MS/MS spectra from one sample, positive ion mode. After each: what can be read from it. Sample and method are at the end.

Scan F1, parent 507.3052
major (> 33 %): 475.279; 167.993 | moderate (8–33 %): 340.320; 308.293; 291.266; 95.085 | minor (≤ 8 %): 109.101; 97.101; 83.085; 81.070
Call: Precursor loses CH4O to 475.279. Fragments with one fitting formula: 109.101 C8H13+, 97.101 C7H13+, 95.085 C7H11+, 83.085 C6H11+, 81.070 C6H9+. It comes off at 12.3 min.

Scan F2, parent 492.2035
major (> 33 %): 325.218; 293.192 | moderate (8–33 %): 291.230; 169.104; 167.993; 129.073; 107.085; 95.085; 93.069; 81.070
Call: Fragments with one fitting formula: 107.085 C8H11+, 95.085 C7H11+, 93.069 C7H9+, 81.070 C6H9+. Candidate ion formulas, none certain: C25H34NO7S+ (score 0.41, explains 95%). It comes off at 12.1 min.

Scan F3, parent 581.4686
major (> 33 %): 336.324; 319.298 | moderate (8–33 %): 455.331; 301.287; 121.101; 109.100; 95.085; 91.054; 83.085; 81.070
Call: Fragments with one fitting formula: 121.101 C9H13+, 109.100 C8H13+, 95.085 C7H11+, 91.054 C7H7+, 83.085 C6H11+, 81.070 C6H9+. Possible markers: 91.054 (benzyl or tropylium). Candidate ion formulas, none certain: C34H65N2O3S+ (score 0.12, explains 90%). It comes off at 12.3 min.

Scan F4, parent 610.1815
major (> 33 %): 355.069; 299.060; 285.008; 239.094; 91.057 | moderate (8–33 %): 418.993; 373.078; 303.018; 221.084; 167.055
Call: Likely siloxane background ion. (p = 0.95). It comes off at 12.1 min.

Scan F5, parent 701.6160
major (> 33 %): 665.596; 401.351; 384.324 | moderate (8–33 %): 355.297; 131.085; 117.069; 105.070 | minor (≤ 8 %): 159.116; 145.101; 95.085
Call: Tentatively CCCCCCC(O)CCCCCCCCCCC(=O)NCc1cccc(CNC(=O)CCCCCCCCCCC(O)CCCCCC)c1 or a related isomer (C44H80N2O4, [M+H]+). Class: Fatty Acyls. (p = 0.52). It comes off at 12.1 min.
Annotated peaks: 105.070: C8H9+ | 117.069: C9H9+ | 131.085: C10H11+ | 145.101: C11H13+ | 355.297: C25H39O+ | 384.324: C26H42NO+ | 401.351: C26H45N2O+ | 665.596: C44H77N2O2+ (loss of 2 H2O)
Ranked candidates for C44H80N2O4 [M+H]+: CCCCCCC(O)CCCCCCCCCCC(=O)NCc1cccc(CNC(=O)CCCCCCCCCCC(O)CCCCCC)c1: 0.52 | something else: 0.48

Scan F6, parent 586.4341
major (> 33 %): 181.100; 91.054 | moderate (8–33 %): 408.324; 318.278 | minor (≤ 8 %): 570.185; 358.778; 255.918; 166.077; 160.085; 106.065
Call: Fragments with one fitting formula: 106.065 C7H8N+, 91.054 C7H7+. Possible markers: 91.054 (benzyl or tropylium). Candidate ion formulas, none certain: C38H56N3O2+ (score 0.15, explains 80%). It comes off at 12.3 min.

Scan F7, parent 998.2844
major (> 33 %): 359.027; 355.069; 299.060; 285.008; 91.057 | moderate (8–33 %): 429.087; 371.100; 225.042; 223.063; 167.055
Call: Likely siloxane background ion. (p = 0.95). It comes off at 12.3 min.

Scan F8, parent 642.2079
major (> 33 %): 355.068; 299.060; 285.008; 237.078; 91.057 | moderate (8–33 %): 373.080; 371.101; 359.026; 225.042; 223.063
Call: Likely siloxane background ion. (p = 0.95). It comes off at 12.3 min.

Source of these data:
Source given for the study: environmental samples
Mass spectrometer: Q Exactive
This injection: method: C18 reverse phase, positive mode, Q Exactive; material: soil dissolved organic matter; setting: Amazon rain-forest soil; extract: solid phase extraction (PPL), methanol
Dataset: Soil DOM
Keywords: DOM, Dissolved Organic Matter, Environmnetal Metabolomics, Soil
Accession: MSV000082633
